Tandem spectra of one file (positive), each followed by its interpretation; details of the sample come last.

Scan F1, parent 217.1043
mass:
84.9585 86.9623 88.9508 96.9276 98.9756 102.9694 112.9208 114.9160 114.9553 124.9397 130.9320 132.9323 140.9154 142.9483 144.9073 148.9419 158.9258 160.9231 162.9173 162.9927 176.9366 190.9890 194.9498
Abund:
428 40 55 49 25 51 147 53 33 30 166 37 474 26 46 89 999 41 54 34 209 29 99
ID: Reads as inorganic or metal-containing ion. Estimated probability 0.80. Retention time: 11 s.

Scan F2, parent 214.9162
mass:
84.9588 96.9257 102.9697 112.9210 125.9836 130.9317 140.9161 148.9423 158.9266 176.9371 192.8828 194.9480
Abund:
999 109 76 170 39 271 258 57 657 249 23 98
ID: Reads as inorganic or metal-containing ion. Estimated probability 0.80. Retention time: 12 s.

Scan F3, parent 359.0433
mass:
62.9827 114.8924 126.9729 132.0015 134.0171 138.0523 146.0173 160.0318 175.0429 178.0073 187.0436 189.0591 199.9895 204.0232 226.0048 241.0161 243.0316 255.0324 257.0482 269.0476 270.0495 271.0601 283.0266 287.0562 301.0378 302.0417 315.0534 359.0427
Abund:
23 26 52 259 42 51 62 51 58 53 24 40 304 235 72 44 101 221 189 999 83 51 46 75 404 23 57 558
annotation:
- - - - - - - - - - - - [C3H3N3NaO6+] - - - - - - - - - - [C8H8N8NaO3+] - - [C9H8N8NaO4+] [C10H8N8NaO6+ precursor]
ID: Best ion formula, uncertain: C10H8N8NaO6+. Another ion of the same compound would help confirm this. Estimated probability 0.56. Retention time: 14 s.

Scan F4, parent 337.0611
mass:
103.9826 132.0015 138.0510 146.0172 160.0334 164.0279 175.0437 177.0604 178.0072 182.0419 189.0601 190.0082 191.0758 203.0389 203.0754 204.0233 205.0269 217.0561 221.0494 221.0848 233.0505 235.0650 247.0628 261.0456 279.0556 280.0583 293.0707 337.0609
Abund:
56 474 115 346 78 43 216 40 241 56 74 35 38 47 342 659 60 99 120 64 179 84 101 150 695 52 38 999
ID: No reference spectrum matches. Formula candidates: C9H13N4O10+ (100% of fragment height). Retention time: 16 s.

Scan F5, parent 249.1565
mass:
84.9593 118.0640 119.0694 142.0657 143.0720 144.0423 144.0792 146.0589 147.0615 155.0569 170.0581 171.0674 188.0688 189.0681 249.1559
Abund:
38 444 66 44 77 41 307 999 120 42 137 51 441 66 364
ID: Best ion formula, uncertain: C12H22N2NaO2+. Another ion of the same compound would help confirm this. Retention time: 98 s.

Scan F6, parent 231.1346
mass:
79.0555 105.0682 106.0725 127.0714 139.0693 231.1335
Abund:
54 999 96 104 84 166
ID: [M+H]+ of C11H14N6; best candidate, uncertain: 2-N-[(2-methylphenyl)methyl]-1,3,5-triazine-2,4,6-triamine, Cc1ccccc1CNc1nc(N)nc(N)n1. Likely class: Benzene and substituted derivatives. Estimated probability 0.51. Retention time: 211 s.
Possible structures for C11H14N6 [M+H]+ (probability): 2-N-[(2-methylphenyl)methyl]-1,3,5-triazine-2,4,6-triamine, Cc1ccccc1CNc1nc(N)nc(N)n1 0.51; 2-N-[(4-methylphenyl)methyl]-1,3,5-triazine-2,4,6-triamine, Cc1ccc(CNc2nc(N)nc(N)n2)cc1 0.04; something else 0.45

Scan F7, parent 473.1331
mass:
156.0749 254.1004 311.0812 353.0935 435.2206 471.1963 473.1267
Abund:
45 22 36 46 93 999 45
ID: Likely formula C18H24N4O9S ([M+H]+, ion C18H25N4O9S+). Much of the strong signal is not assigned to this ion. Retention time: 226 s.

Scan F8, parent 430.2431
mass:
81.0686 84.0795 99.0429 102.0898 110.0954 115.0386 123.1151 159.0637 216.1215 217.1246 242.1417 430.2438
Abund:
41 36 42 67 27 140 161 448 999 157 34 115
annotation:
[C6H9+] - [C5H7O2+] [C5H12NO+] - [C5H7O3+ (piece *C(=O)CCC(=O)OC)] [C9H15+] [C7H11O4+ (piece *CCOC(=O)CCC(=O)OC)] [C10H18NO4+] - - [C21H36NO8+ precursor]
ID: [M+H]+ of C21H35NO8, probably COC(=O)CCC(=O)OCCN1C(C)(C)CC(OC(=O)CCC(=O)OC)CC1(C)C. Likely class: Carboxylic acids and derivatives. Estimated probability 0.78. Retention time: 239 s.
Possible structures for C21H35NO8 [M+H]+ (probability): COC(=O)CCC(=O)OCCN1C(C)(C)CC(OC(=O)CCC(=O)OC)CC1(C)C 0.78; something else 0.22

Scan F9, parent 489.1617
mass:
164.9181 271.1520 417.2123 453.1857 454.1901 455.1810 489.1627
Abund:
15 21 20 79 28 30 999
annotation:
- [C14H23O5+] - [C24H30NaO7+] - - [C24H31ClNaO7+ precursor]
ID: Best ion formula, uncertain: C24H31ClNaO7+. This scan alone may not settle the call. Estimated probability 0.74. Retention time: 265 s.

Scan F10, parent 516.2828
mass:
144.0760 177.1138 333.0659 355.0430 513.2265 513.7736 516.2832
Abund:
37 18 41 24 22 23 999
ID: Best ion formula, uncertain: C22H46NO10S+. This scan alone may not settle the call. Estimated probability 0.77. Retention time: 267 s.

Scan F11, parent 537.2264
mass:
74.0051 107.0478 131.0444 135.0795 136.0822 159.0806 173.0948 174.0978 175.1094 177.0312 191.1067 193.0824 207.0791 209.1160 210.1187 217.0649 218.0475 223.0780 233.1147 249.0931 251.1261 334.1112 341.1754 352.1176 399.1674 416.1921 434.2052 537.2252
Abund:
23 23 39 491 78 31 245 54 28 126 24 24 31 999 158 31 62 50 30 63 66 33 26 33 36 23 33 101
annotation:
- - - [C9H11O+] - - [C12H13O+] - - - - - - [C12H17O3+] - - [C8H12NO4S+] - - - - - - - - - - [C26H37N2O8S+ precursor]
ID: Likely formula C26H36N2O8S ([M+H]+, ion C26H37N2O8S+). Estimated probability 0.79. Retention time: 269 s.
Possible structures for C26H36N2O8S [M+H]+ (probability): CC(C)(c1ccc(OCC(O)CO)cc1)c1ccc(OCC(O)CSCC(N)C(=O)NCC(=O)O)cc1 (in silico) 0.16; something else 0.84

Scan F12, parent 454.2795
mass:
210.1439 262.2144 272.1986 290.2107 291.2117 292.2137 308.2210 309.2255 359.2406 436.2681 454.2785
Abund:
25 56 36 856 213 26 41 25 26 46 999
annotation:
- [C17H28NO+] [C18H26NO+] [C18H28NO2+] - - [C18H30NO3+] - - [C24H38NO6+] [C24H40NO7+ precursor]
ID: Likely formula C24H39NO7 ([M+H]+, ion C24H40NO7+). Estimated probability 0.86. Retention time: 273 s.

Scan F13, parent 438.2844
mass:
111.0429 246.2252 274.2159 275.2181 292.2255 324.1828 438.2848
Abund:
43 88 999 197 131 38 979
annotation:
[C6H7O2+] - [C18H28NO+] - [C18H30NO2+] - [C24H40NO6+ precursor]
ID: Best ion formula, uncertain: C24H40NO6+. Estimated probability 0.57. Retention time: 281 s.

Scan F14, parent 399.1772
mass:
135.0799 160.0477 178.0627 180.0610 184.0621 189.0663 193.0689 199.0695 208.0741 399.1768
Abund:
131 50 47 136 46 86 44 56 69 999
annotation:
[C9H11O+] - - - - - [C7H13O6+] [C11H12NaO2+] - [C21H28NaO6+ precursor]
ID: [M+Na]+ of C21H28O6, probably Bisphenol A bis(2,3-dihydroxypropyl) ether, CC(C)(c1ccc(OCC(O)CO)cc1)c1ccc(OCC(O)CO)cc1. Likely class: Benzene and substituted derivatives. Estimated probability 0.75. Retention time: 290 s.
Possible structures for C21H28O6 [M+Na]+ (probability): Bisphenol A bis(2,3-dihydroxypropyl) ether, CC(C)(c1ccc(OCC(O)CO)cc1)c1ccc(OCC(O)CO)cc1 0.75; something else 0.25

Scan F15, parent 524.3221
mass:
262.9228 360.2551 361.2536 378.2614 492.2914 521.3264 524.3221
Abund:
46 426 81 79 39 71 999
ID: Ion formula C28H46NO8+; adduct and structure open. This scan alone may not settle the call. Retention time: 295 s.

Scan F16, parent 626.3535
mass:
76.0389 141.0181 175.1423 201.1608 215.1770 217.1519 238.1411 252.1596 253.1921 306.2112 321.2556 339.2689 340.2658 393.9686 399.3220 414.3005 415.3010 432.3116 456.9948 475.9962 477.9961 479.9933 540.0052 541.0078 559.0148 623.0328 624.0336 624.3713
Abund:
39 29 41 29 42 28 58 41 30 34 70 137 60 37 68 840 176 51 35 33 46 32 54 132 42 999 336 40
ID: Likely formula C32H51NO11 ([M+H]+, ion C32H52NO11+). Much of the strong signal is not assigned to this ion. Retention time: 320 s.

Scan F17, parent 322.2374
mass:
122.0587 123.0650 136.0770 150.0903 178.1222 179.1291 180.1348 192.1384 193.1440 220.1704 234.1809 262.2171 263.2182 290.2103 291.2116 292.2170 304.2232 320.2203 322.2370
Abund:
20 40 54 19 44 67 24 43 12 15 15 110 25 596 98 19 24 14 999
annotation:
- - - - [C11H16NO+] - - [C12H18NO+] - - - - - [C18H28NO2+] - - [C19H30NO2+] - [C19H32NO3+ precursor]
ID: Tentatively methyl 12-(5-hydroxy-6-methyl-2-pyridinyl)dodecanoate, COC(=O)CCCCCCCCCCCc1ccc(O)c(C)n1 or a related isomer (C19H31NO3, [M+H]+). Estimated probability 0.50. Retention time: 321 s.
Possible structures for C19H31NO3 [M+H]+ (probability): methyl 12-(5-hydroxy-6-methyl-2-pyridinyl)dodecanoate, COC(=O)CCCCCCCCCCCc1ccc(O)c(C)n1 0.27; something else 0.73

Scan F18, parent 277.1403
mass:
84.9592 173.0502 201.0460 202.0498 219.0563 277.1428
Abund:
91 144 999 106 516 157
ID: Ion formula C14H22NaO4+; adduct and structure open. Another ion of the same compound would help confirm this. Much of the strong signal is not assigned to this ion. Retention time: 335 s.

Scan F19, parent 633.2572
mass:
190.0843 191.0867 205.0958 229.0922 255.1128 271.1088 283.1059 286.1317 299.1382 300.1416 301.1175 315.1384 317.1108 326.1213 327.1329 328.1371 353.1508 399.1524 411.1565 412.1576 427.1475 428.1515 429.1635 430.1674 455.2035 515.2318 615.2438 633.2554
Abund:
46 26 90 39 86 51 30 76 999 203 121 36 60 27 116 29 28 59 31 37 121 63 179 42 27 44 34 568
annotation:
[C11H12NO2+] - [C11H13N2O2+] - - - - [C19H16N3+] - - - - - - - - - - - - - - - - - - - [C33H37N4O9+ precursor]
ID: Best ion formula, uncertain: C33H37N4O9+. Estimated probability 0.66. Retention time: 347 s.

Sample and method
Species: Homo sapiens
Acquired on: maXis
Preparation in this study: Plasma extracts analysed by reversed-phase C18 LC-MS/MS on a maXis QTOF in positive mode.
This injection: method: C18 reversed phase, positive mode, maXis QTOF; material: blood plasma
Data set: ONR - Human-Plasma - QTOF
MassIVE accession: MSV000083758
